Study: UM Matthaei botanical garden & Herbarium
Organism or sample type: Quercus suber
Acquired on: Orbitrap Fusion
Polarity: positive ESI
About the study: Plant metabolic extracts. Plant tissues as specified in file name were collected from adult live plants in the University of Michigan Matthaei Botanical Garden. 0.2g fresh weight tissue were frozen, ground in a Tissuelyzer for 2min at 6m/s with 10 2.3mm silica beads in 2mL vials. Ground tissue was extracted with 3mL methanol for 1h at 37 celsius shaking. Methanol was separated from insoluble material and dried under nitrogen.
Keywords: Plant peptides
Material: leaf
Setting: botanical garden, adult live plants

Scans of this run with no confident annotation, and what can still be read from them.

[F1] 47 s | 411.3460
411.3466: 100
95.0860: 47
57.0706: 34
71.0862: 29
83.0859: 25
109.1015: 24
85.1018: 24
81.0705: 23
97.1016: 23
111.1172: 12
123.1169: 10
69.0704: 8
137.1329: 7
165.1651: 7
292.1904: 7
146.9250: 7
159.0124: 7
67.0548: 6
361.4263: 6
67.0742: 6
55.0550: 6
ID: Tentative composition C25H47O4+.
Fragment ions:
- 55.0550: C4H7+
- 57.0706: C4H9+
- 67.0548: C5H7+
- 69.0704: C5H9+
- 71.0862: C5H11+
- 81.0705: C6H9+
- 83.0859: C6H11+
- 85.1018: C6H13+
- 95.0860: C7H11+
- 97.1016: C7H13+
- 109.1015: C8H13+
- 111.1172: C8H15+
- 123.1169: C9H15+
- 137.1329: C10H17+
- 411.3466: C25H47O4+ (precursor)

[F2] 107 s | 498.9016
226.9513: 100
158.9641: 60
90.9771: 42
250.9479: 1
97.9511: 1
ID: Probably not a sample metabolite as such: salt cluster ion, C7H3O10F6Na6+.

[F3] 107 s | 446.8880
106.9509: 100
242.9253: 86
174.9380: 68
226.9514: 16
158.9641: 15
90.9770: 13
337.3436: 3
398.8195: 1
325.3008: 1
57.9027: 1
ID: Reads as inorganic or metal-containing ion.

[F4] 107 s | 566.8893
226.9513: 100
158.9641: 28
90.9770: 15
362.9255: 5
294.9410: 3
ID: Reads as inorganic or metal-containing ion.

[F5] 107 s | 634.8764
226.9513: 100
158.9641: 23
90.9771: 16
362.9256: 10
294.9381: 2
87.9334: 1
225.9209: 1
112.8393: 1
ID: Reads as inorganic or metal-containing ion.

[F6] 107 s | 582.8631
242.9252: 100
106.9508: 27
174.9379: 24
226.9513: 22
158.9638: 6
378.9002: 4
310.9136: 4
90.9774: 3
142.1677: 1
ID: Reads as inorganic or metal-containing ion.

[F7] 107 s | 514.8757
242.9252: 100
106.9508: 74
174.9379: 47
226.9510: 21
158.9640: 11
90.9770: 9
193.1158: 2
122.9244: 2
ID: Reads as inorganic or metal-containing ion.

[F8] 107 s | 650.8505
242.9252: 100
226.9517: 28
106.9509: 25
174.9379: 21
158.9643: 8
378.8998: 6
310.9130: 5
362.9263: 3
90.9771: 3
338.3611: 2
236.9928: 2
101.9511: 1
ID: Reads as inorganic or metal-containing ion.

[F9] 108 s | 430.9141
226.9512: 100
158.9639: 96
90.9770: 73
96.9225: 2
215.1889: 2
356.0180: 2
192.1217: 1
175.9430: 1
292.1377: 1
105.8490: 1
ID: Reads as inorganic or metal-containing ion.

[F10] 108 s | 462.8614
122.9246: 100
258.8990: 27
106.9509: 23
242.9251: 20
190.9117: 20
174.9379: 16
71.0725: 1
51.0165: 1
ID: Reads as inorganic or metal-containing ion.

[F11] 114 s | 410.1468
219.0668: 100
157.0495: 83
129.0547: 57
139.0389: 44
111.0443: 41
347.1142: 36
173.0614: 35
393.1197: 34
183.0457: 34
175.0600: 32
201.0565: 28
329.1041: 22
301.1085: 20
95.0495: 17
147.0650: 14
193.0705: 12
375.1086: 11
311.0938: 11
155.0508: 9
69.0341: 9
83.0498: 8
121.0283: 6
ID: Losses from the precursor: NH3 to 393.1197. Fragments with one fitting formula: 157.0495 C7H9O4+, 147.0650 C6H11O4+, 139.0389 C7H7O3+, 129.0547 C6H9O3+, 111.0443 C6H7O2+, 95.0495 C6H7O+.

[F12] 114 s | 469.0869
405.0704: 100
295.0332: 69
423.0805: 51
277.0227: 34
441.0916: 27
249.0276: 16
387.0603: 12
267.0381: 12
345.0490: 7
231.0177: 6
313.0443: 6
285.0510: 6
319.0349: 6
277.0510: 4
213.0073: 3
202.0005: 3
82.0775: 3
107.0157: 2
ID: Losses from the precursor: CO to 441.0916, CH2O2 + H2O to 405.0704.

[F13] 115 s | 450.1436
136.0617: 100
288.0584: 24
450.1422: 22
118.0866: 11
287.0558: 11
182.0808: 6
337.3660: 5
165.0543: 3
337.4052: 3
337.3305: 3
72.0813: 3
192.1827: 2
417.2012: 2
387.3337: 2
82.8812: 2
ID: Fragments with one fitting formula: 136.0617 C5H6N5+, 118.0866 C5H12NO2+. Possible markers: 136.0617 (protonated adenine). Formula candidates: C19H24N5O6S+ (66% of fragment height); C22H21ClN7O2+ (61% of fragment height).

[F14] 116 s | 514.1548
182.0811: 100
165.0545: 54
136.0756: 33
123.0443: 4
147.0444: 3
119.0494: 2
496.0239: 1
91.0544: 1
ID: Formula candidates: C22H28NO13+ (96% of fragment height). Top candidate: [M+NH4]+ of C22H24O13. Assuming C22H28NO13+: fragments: 182.0811 C9H12NO3+, 165.0545 C9H9O3+.

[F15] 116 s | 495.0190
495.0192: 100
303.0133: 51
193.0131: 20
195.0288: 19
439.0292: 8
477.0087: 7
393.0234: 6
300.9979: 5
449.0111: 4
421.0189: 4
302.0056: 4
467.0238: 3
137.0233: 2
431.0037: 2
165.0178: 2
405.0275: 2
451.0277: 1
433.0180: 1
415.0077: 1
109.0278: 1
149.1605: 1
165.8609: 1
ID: Likely formula C23H10O13 ([M+H]+, ion C23H11O13+).

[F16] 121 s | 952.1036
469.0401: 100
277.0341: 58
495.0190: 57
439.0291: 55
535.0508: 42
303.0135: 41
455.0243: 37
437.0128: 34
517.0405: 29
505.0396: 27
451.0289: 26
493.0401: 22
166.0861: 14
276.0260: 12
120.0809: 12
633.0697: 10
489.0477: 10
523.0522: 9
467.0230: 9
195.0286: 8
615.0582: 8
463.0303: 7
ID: [M+NH4]+ of C41H26O26; a weak lead is Castalagin, O=C1OCC2OC(=O)c3cc(O)c(O)c(O)c3-c3c(O)c(O)c(O)c4c3C(=O)OC(C2OC(=O)c2cc(O)c(O)c(O)c2-c2c1cc(O)c(O)c2O)C1OC(=O)c2c-4c(O)c(O)c(O)c2C1O or something close to it. Likely class: Tannins.
Fragment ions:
- 166.0861: C9H12NO2+
- 195.0286: C9H7O5+
- 276.0260: C13H8O7+•
- 277.0341: C13H9O7+
- 439.0291: C21H11O11+
- 455.0243: C21H11O12+
- 469.0401: C22H13O12+
- 493.0401: C24H13O12+
- 505.0396: C25H13O12+
- 535.0508: C26H15O13+
Candidates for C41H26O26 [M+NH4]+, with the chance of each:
- Castalagin, O=C1OCC2OC(=O)c3cc(O)c(O)c(O)c3-c3c(O)c(O)c(O)c4c3C(=O)OC(C2OC(=O)c2cc(O)c(O)c(O)c2-c2c1cc(O)c(O)c2O)C1OC(=O)c2c-4c(O)c(O)c(O)c2C1O (0.38)
- O=C1OCC2OC(=O)c3cc(O)c(O)c(O)c3-c3c(O)c(O)c(O)c4c3C(=O)OC(C2OC(=O)c2cc(O)c(O)c(O)c2-c2cc1c(O)c(O)c2O)C1OC(=O)c2c-4c(O)c(O)c(O)c2C1O (0.04)
- O=C1OC2C(COC(=O)c3cc(O)c(O)c(O)c3-c3cc1c(O)c(O)c3O)OC(=O)c1cc(O)c(O)c(O)c1-c1c(O)c(O)c(O)c3c1C(=O)OC2C1OC(=O)c2c-3c(O)c(O)c(O)c2C1O (0.04)
- none of these (0.54)

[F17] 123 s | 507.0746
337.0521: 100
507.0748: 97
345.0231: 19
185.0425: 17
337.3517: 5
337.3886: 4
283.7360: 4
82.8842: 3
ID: Likely formula C20H20O14 ([M+Na]+, ion C20H20NaO14+).

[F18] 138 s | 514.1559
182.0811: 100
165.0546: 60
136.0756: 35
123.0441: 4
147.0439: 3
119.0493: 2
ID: Formula candidates: C22H28NO13+ (100% of fragment height). Top candidate: [M+NH4]+ of C22H24O13. Assuming C22H28NO13+: fragments: 182.0811 C9H12NO3+, 165.0546 C9H9O3+.

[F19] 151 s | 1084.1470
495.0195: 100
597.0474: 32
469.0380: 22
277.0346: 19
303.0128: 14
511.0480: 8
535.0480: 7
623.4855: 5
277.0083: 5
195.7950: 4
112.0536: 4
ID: Tentative composition C46H38NO30+. Likely class: Tannins.
Fragment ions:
- 277.0346: C13H9O7+

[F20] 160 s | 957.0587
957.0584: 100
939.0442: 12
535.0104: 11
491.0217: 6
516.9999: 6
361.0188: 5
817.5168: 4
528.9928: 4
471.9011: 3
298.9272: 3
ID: Ion formula C41H26NaO26+; adduct and structure open. Another ion of the same compound would help confirm this.

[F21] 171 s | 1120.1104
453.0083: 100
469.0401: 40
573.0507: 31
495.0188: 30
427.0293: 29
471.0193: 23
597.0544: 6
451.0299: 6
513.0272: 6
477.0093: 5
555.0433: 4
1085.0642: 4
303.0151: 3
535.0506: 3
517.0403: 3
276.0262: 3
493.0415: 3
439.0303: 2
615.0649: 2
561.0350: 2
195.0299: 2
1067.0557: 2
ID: Likely formula C48H30O31 ([M+NH4]+, ion C48H34NO31+).

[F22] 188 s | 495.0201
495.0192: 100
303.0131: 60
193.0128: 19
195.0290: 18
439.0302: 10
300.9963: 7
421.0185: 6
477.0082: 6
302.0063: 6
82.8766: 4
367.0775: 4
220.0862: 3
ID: Likely formula C23H10O13 ([M+H]+, ion C23H11O13+).
